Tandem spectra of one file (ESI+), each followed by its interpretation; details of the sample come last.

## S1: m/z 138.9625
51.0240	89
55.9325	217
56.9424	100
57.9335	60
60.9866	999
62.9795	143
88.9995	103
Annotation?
Likely inorganic or metal-containing ion. It comes off at 0.3 min.

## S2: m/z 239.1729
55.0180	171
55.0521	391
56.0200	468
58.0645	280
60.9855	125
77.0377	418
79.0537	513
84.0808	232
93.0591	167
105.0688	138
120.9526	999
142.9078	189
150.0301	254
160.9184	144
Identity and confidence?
By mass alone: 84.0808 C5H10N+, 58.0645 C3H8N+. Often a marker: 84.0808 (lysine or pipecolate immonium); isomers are possible. No confident formula. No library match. It comes off at 0.6 min.

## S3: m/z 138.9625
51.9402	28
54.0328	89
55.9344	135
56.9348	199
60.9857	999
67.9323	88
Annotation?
Likely inorganic or metal-containing ion. It comes off at 0.8 min.

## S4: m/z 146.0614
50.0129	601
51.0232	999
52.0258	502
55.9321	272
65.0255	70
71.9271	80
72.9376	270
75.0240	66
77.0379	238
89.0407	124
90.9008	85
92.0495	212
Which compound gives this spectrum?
By mass alone: 92.0495 C6H6N+, 51.0232 C4H3+. No confident formula. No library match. It comes off at 1.1 min.

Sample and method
Source: Antarctic bacteria
Mass spectrometer: Agilent QTOF
Preparation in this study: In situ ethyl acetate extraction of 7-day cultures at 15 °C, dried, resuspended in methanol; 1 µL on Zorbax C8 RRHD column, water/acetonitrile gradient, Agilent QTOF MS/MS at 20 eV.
Medium: ES
Data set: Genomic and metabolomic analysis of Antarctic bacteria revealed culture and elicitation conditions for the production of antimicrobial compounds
Tags: Metabolome, Antarctic, Bacteria
